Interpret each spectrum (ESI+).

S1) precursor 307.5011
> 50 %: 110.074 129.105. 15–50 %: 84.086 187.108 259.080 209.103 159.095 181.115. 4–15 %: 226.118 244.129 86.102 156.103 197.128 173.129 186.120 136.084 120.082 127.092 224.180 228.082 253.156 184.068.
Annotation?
Formula: undetermined. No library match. Retention 2.6 min.

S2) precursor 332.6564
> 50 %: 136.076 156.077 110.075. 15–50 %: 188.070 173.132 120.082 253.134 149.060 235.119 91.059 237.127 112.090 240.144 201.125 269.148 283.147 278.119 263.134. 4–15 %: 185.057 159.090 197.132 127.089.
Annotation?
Formula: undetermined. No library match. Retention 2.8 min.

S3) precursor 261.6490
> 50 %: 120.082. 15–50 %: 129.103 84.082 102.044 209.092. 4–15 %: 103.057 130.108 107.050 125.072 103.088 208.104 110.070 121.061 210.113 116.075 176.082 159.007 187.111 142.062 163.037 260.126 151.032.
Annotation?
Formula: undetermined. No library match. Retention 2.9 min.

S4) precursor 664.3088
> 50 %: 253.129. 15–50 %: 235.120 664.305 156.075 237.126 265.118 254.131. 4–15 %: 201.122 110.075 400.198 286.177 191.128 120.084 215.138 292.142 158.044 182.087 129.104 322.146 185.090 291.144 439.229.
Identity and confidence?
Formula: undetermined. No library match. Retention 3.0 min.

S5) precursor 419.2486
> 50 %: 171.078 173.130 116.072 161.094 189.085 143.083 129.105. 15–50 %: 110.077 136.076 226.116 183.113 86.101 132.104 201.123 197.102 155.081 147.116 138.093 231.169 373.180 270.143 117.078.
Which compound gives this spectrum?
Fragments with one fitting formula: 147.116 C11H15+. Formula: undetermined. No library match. Retention 3.0 min.

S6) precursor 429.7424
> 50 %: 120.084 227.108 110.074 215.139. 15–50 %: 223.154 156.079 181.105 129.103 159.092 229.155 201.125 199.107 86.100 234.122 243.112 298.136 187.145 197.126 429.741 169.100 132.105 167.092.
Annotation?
Fragments with one fitting formula: 159.092 C10H11N2+, 129.103 C6H13N2O+. Often a marker: 159.092 (tryptophan immonium); isomers are possible. Formula: undetermined. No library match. Retention 3.3 min.

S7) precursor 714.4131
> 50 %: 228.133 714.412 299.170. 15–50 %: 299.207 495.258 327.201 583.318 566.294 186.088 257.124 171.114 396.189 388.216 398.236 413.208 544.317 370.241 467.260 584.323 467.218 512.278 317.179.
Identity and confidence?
Formula: undetermined. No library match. Retention 3.3 min.

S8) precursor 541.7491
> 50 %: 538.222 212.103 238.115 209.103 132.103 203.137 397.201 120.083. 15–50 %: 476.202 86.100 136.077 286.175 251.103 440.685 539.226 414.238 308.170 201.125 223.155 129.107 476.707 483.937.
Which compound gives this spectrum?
Fragments with one fitting formula: 132.103 C6H14NO2+. Formula: undetermined. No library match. Retention 3.3 min.

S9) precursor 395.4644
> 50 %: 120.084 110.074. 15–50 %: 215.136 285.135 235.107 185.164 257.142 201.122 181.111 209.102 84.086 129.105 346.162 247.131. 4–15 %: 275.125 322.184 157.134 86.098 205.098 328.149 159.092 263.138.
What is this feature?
Fragments with one fitting formula: 159.092 C10H11N2+, 157.134 C8H17N2O+. Formula: undetermined. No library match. Retention 3.4 min.

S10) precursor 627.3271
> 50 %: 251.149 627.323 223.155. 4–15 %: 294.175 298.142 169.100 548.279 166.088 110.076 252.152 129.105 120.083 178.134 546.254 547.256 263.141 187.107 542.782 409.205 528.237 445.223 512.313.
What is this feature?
Formula: undetermined. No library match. Retention 3.8 min.

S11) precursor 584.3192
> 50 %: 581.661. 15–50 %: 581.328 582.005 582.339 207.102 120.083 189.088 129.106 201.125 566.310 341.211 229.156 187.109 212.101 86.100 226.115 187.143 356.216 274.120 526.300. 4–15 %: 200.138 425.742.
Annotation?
Precursor loses H2O to 566.310. Formula: undetermined. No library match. Retention 3.9 min.

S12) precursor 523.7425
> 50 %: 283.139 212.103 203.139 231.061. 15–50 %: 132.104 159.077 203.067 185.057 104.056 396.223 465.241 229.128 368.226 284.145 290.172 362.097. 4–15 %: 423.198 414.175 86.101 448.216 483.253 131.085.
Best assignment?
Fragments with one fitting formula: 159.077 C6H11N2O3+, 131.085 C10H11+. Formula: undetermined. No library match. Retention 4.0 min.

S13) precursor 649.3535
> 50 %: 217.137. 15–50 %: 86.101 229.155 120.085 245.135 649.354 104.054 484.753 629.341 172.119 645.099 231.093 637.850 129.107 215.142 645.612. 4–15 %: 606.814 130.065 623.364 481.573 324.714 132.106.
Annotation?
Fragments with one fitting formula: 130.065 C9H8N+. Formula: undetermined. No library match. Retention 5.2 min.

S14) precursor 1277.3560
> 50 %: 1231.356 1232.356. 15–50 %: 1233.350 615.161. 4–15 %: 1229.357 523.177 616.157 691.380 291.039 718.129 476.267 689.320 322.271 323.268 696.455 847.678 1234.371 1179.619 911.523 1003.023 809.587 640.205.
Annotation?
Precursor loses CH2O2 to 1231.356, CH4S to 1229.357. Formula: undetermined. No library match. Retention 6.6 min.

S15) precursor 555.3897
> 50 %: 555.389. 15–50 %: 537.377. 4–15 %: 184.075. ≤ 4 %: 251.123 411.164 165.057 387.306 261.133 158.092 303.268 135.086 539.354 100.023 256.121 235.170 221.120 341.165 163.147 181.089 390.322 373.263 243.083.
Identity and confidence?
Fragments with one fitting formula: 158.092 C6H12N3O2+. Formula: undetermined. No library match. Retention 7.9 min.

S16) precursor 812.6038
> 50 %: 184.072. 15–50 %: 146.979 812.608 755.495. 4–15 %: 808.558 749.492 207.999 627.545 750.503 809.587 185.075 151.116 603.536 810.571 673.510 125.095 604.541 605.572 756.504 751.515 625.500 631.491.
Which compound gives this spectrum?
Best ion formula, uncertain: C46H85NO8P+. The selected precursor is its M+2 isotope peak. Retention 11.2 min.

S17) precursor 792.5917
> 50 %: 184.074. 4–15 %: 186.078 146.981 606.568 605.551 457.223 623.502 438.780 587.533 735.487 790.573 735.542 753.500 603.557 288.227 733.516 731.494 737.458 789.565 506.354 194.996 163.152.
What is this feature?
A weak lead: PC O-38:6, C46H82NO7P, [M+H]+. This scan alone may not settle the call. Confidence 0.66. Retention 11.4 min.
Fragment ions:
  184.074 = C5H15NO4P+
  605.551 = C39H73O4+
  733.516 = C43H74O7P+ (C3H9N lost)

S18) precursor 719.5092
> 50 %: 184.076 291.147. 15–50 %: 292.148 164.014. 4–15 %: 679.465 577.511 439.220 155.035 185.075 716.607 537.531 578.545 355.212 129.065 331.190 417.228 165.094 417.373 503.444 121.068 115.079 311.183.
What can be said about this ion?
Best ion formula, uncertain: C41H72N2O6P+. Confidence 0.58. Retention 13.0 min.
Fragment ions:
  129.065 = C5H9N2O2+
  184.076 = C12H10NO+
  291.147 = C12H24N2O4P+
  417.373 = C28H49O2+

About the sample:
Species: Homo sapiens
Mass spectrometer: maXis
This injection: material: sputum; method: Bruker maXis Impact II, C18 reversed-phase LC-MS/MS; extract: ethyl acetate and methanol; clinical group: cystic fibrosis
Study: Longitudinal CF Sputum Samples
